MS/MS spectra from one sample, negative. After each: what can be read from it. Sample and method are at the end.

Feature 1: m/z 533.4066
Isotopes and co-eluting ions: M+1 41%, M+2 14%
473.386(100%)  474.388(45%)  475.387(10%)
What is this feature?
Best ion formula, uncertain: C29H57O8-. This ion alone may not settle the call. (p = 0.65). Elutes at 10.4 min.
Assigned peaks: m/z 473.386 C27H53O6- (C2H4O2 lost)

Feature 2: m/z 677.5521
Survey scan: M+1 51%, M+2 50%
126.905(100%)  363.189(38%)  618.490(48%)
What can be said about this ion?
Likely inorganic or metal-containing ion. This scan alone may not settle the call. (p = 0.78). Elutes at 10.4 min.

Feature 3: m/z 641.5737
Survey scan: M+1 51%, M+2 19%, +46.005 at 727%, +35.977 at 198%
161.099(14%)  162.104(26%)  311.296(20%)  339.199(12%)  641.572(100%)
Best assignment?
Composition C39H77O6-; not identified further. This scan alone may not settle the call. Elutes at 10.4 min.

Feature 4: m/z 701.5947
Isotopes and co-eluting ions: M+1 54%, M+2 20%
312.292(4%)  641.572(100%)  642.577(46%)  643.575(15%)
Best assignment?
Best ion formula, uncertain: C41H81O8-. This ion alone may not settle the call. (p = 0.70). Elutes at 10.4 min.
Assigned peaks: m/z 641.572 C39H77O6- (C2H4O2 lost)

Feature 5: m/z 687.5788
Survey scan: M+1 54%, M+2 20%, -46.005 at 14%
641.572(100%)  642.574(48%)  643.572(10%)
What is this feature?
Likely inorganic or metal-containing ion. (p = 0.80). Elutes at 10.4 min.

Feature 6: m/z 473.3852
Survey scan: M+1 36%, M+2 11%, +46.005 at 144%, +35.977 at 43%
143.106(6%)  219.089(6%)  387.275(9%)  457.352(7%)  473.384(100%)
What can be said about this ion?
Best ion formula, uncertain: C27H53O6-. This scan alone may not settle the call. (p = 0.82). Elutes at 10.4 min.
Assigned peaks: m/z 473.384 C27H53O6- precursor; m/z 457.352 C26H49O6- (CH4 lost); m/z 387.275 C21H39O6- (C6H14 lost)

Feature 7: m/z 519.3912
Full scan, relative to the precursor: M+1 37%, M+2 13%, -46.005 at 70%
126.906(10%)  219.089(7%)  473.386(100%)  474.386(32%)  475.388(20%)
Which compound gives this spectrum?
Composition C28H55O8-; not identified further. This scan alone may not settle the call. (p = 0.96). Elutes at 10.4 min.
Assigned peaks: m/z 473.386 C27H53O6- (CH2O2 lost)

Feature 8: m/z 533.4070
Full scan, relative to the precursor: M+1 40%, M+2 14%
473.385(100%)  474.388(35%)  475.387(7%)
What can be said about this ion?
Best ion formula, uncertain: C29H57O8-. This ion alone may not settle the call. (p = 0.62). Elutes at 10.4 min.
Assigned peaks: m/z 473.385 C27H53O6- (C2H4O2 lost)

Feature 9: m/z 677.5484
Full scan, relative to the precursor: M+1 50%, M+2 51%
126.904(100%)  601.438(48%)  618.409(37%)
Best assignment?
Likely inorganic or metal-containing ion. This scan alone may not settle the call. (p = 0.78). Elutes at 10.4 min.

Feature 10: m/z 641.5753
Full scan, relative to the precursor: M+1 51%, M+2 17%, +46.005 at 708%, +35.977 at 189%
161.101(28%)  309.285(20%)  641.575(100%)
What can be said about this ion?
Best ion formula, uncertain: C39H77O6-. This scan alone may not settle the call. Elutes at 10.4 min.

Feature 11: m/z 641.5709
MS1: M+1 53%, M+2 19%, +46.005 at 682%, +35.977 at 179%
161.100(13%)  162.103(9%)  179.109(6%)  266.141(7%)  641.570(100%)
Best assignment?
Best ion formula, uncertain: C39H77O6-. This scan alone may not settle the call. Elutes at 10.4 min.

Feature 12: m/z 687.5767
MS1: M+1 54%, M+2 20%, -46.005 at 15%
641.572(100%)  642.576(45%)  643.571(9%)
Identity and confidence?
Likely inorganic or metal-containing ion. (p = 0.80). Elutes at 10.4 min.

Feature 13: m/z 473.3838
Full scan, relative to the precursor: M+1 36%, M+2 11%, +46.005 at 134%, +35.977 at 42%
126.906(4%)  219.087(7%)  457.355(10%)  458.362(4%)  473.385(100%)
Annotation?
Best ion formula, uncertain: C27H53O6-. This scan alone may not settle the call. (p = 0.82). Elutes at 10.4 min.
Assigned peaks: m/z 473.385 C27H53O6- precursor; m/z 457.355 C26H49O6- (CH4 lost); m/z 219.087 C9H15O6-

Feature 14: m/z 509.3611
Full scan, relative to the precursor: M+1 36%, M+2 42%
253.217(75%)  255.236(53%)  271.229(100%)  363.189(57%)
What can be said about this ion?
Best ion formula, uncertain: C27H54ClO6-. This ion alone may not settle the call. (p = 0.69). Elutes at 10.5 min.
Assigned peaks: m/z 271.229 C16H31O3-; m/z 253.217 C16H29O2-

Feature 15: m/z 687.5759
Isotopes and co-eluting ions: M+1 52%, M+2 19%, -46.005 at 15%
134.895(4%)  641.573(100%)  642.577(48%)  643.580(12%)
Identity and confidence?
Likely inorganic or metal-containing ion. (p = 0.80). Elutes at 10.5 min.

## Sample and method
Organism or sample type: Asparagopsis taxiformis
Mass spectrometer: Bruker timsTOF
Sampling year: 2022
Material: gametophyte thalli
Time: Spring
Sample metadata: chromatography: Reversed phase; Phenomenex Kinetex C18 (50 x 2.1mm,1.7um); month: 4
Study: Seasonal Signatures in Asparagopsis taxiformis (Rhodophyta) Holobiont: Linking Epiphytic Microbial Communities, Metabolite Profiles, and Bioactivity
